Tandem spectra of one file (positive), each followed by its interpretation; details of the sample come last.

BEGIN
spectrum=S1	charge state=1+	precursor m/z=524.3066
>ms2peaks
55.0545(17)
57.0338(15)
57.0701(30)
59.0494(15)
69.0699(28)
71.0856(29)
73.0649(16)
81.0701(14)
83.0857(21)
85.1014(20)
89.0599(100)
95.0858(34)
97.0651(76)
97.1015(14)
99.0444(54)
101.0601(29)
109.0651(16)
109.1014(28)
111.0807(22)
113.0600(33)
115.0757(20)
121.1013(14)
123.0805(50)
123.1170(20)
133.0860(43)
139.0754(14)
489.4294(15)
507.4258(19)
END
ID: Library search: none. Tentative formulas, best first: C24H46NO11+ (score 0.41, explains 96%). By mass alone: 139.0754 C8H11O2+, 133.0860 C6H13O3+, 123.1170 C9H15+, 115.0757 C6H11O2+, 113.0600 C6H9O2+, 111.0807 C7H11O+, 109.1014 C8H13+, 109.0651 C7H9O+, 101.0601 C5H9O2+, 99.0444 C5H7O2+, 97.1015 C7H13+, 97.0651 C6H9O+, 95.0858 C7H11+, 89.0599 C4H9O2+, 85.1014 C6H13+, 83.0857 C6H11+, 81.0701 C6H9+, 73.0649 C4H9O+, 71.0856 C5H11+, 69.0699 C5H9+, 59.0494 C3H7O+, 57.0701 C4H9+, 57.0338 C3H5O+, 55.0545 C4H7+. Possible markers: 133.0860 (polyethylene glycol unit), 89.0599 (polyethylene glycol unit). Observed at 11.4 min.

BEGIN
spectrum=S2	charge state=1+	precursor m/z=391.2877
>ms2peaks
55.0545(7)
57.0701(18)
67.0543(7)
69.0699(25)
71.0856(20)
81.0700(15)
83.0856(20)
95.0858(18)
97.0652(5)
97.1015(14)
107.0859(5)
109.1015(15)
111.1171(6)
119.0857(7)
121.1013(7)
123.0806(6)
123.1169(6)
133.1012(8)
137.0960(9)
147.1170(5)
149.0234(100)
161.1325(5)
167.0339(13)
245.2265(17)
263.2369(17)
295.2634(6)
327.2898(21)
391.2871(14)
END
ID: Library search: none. Tentative formulas, best first: C21H43O4S+ (score 0.18, explains 100%). By mass alone: 161.1325 C12H17+, 147.1170 C11H15+, 133.1012 C10H13+, 123.1169 C9H15+, 119.0857 C9H11+, 111.1171 C8H15+, 109.1015 C8H13+, 107.0859 C8H11+, 97.1015 C7H13+, 97.0652 C6H9O+, 95.0858 C7H11+, 83.0856 C6H11+, 81.0700 C6H9+, 71.0856 C5H11+, 69.0699 C5H9+, 67.0543 C5H7+, 57.0701 C4H9+, 55.0545 C4H7+. Observed at 11.5 min.

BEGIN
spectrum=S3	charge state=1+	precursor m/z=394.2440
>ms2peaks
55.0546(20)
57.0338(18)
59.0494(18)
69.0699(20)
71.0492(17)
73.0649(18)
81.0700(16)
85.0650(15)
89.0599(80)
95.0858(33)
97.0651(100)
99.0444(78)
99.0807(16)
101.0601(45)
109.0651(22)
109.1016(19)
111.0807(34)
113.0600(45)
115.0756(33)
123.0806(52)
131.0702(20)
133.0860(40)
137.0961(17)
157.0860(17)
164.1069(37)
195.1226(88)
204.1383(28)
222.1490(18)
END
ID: Tentative composition C18H36NO8+. Observed at 11.5 min.
Peaks: 55.0546 C4H7+; 57.0338 C3H5O+; 59.0494 C3H7O+; 69.0699 C5H9+; 71.0492 C4H7O+; 73.0649 C4H9O+; 81.0700 C6H9+; 85.0650 C5H9O+; 89.0599 C4H9O2+; 95.0858 C7H11+; 97.0651 C6H9O+; 99.0444 C5H7O2+; 99.0807 C6H11O+; 101.0601 C5H9O2+; 109.0651 C7H9O+; 109.1016 C8H13+; 111.0807 C7H11O+; 113.0600 C6H9O2+; 115.0756 C6H11O2+; 131.0702 C6H11O3+; 133.0860 C6H13O3+; 157.0860 C8H13O3+; 164.1069 C10H14NO+; 195.1226 C8H19O5+ loss of C10H17NO3; 204.1383 C13H18NO+ loss of C5H18O7

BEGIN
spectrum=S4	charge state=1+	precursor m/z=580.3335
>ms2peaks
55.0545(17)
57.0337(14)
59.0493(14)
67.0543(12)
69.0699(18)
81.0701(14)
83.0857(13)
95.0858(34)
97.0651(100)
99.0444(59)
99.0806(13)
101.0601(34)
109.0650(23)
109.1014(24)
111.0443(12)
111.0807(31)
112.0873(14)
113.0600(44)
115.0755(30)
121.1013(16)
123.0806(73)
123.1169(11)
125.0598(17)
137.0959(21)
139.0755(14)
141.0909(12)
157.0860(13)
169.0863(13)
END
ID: Likely formula C27H46O12 ([M+NH4]+, ion C27H50NO12+). Observed at 11.5 min.
Peaks: 55.0545 C4H7+; 57.0337 C3H5O+; 59.0493 C3H7O+; 67.0543 C5H7+; 69.0699 C5H9+; 81.0701 C6H9+; 83.0857 C6H11+; 95.0858 C7H11+; 97.0651 C6H9O+; 99.0444 C5H7O2+; 99.0806 C6H11O+; 101.0601 C5H9O2+; 109.0650 C7H9O+; 109.1014 C8H13+; 111.0443 C6H7O2+; 111.0807 C7H11O+; 113.0600 C6H9O2+; 115.0755 C6H11O2+; 123.1169 C9H15+; 125.0598 C7H9O2+; 139.0755 C8H11O2+; 141.0909 C8H13O2+; 157.0860 C8H13O3+; 169.0863 C9H13O3+

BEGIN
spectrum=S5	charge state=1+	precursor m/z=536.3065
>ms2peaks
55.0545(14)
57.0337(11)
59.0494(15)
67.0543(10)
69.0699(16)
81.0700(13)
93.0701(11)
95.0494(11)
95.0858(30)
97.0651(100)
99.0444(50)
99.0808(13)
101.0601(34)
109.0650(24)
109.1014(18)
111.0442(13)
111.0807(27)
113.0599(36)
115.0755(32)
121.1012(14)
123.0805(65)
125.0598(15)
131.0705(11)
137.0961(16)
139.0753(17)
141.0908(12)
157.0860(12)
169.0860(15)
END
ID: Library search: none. Tentative formulas, best first: C25H46NO11+ (score 0.44, explains 100%). By mass alone: 169.0860 C9H13O3+, 157.0860 C8H13O3+, 141.0908 C8H13O2+, 139.0753 C8H11O2+, 131.0705 C6H11O3+, 125.0598 C7H9O2+, 115.0755 C6H11O2+, 113.0599 C6H9O2+, 111.0807 C7H11O+, 111.0442 C6H7O2+, 109.1014 C8H13+, 109.0650 C7H9O+, 101.0601 C5H9O2+, 99.0808 C6H11O+, 99.0444 C5H7O2+, 97.0651 C6H9O+, 95.0858 C7H11+, 95.0494 C6H7O+, 93.0701 C7H9+, 81.0700 C6H9+, 69.0699 C5H9+, 67.0543 C5H7+, 59.0494 C3H7O+, 57.0337 C3H5O+, 55.0545 C4H7+. Observed at 11.6 min.

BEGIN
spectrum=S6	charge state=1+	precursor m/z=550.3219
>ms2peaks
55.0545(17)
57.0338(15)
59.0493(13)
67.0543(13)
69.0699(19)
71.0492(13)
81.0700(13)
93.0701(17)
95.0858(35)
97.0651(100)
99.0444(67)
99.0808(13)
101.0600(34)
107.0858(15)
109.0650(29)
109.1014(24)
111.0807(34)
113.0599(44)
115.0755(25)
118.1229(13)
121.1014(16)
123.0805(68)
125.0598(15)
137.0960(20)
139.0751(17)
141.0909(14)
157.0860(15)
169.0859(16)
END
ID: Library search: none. Tentative formulas, best first: C26H48NO11+ (score 0.27, explains 100%). By mass alone: 169.0859 C9H13O3+, 157.0860 C8H13O3+, 141.0909 C8H13O2+, 125.0598 C7H9O2+, 118.1229 C6H16NO+, 115.0755 C6H11O2+, 113.0599 C6H9O2+, 111.0807 C7H11O+, 109.1014 C8H13+, 109.0650 C7H9O+, 107.0858 C8H11+, 101.0600 C5H9O2+, 99.0808 C6H11O+, 99.0444 C5H7O2+, 97.0651 C6H9O+, 95.0858 C7H11+, 93.0701 C7H9+, 81.0700 C6H9+, 71.0492 C4H7O+, 69.0699 C5H9+, 67.0543 C5H7+, 59.0493 C3H7O+, 57.0338 C3H5O+, 55.0545 C4H7+. Observed at 11.6 min.

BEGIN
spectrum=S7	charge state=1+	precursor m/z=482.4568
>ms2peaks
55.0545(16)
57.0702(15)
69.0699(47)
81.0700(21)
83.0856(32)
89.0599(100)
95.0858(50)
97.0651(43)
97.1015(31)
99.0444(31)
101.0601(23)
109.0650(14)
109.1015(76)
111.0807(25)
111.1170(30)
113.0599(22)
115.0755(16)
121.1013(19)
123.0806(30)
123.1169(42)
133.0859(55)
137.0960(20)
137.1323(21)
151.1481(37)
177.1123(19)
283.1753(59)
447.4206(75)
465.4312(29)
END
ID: Tentative composition C30H60NO3+. Observed at 11.7 min.
Peaks: 55.0545 C4H7+; 57.0702 C4H9+; 69.0699 C5H9+; 81.0700 C6H9+; 83.0856 C6H11+; 95.0858 C7H11+; 97.0651 C6H9O+; 97.1015 C7H13+; 99.0444 C5H7O2+; 101.0601 C5H9O2+; 109.0650 C7H9O+; 109.1015 C8H13+; 111.0807 C7H11O+; 111.1170 C8H15+; 113.0599 C6H9O2+; 115.0755 C6H11O2+; 123.1169 C9H15+; 137.1323 C10H17+; 151.1481 C11H19+; 447.4206 C30H55O2+ loss of H2O + NH3; 465.4312 C30H57O3+ loss of NH3

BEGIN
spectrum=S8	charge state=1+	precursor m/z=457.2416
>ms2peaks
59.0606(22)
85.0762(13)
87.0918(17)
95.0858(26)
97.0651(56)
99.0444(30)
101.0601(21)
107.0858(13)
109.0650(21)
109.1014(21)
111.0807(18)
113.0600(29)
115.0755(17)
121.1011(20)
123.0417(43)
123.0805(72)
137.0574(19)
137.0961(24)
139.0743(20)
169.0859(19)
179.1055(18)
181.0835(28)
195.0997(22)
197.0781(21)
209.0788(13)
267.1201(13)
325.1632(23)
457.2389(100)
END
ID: Likely formula C21H38O9 ([M+Na]+, ion C21H38NaO9+). Observed at 11.7 min.
Possible structures for C21H38O9 [M+Na]+ (probability): C(COCC(COCCCOCC1CO1)OCCCOCC1CO1)COCC1CO1: 0.13; none of these: 0.87
Peaks: 95.0858 C7H11+; 97.0651 C6H9O+; 99.0444 C5H7O2+; 101.0601 C5H9O2+; 107.0858 C8H11+; 109.0650 C7H9O+; 109.1014 C8H13+; 111.0807 C7H11O+; 113.0600 C6H9O2+; 115.0755 C6H11O2+; 123.0417 C5H8NaO2+; 137.0574 C6H10NaO2+; 169.0859 C9H13O3+; 181.0835 C8H14NaO3+; 195.0997 C9H16NaO3+; 197.0781 C8H14NaO4+; 209.0788 C9H14NaO4+; 267.1201 C12H20NaO5+ loss of C9H18O4; 325.1632 C15H26NaO6+ loss of C6H12O3; 457.2389 C21H38NaO9+ (precursor)

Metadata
Listed for the study as a whole: environmental samples, Synechococcus
Mass spectrometer: Q Exactive
Study design: An interlaboratory ring trial of non-targeted LC-MS/MS for dissolved organic matter. Seawater DOM extract was mixed with different proportions of Synechococcus algal extract and compared with an algae-only sample and a process blank with standards.
Sample metadata: method: positive mode, Q Exactive, MS2 DDA; material: marine DOM extract with 15 ug/mL algae extract added
Dataset: DOM LCMS Interlab Ring Trial - Lab 2
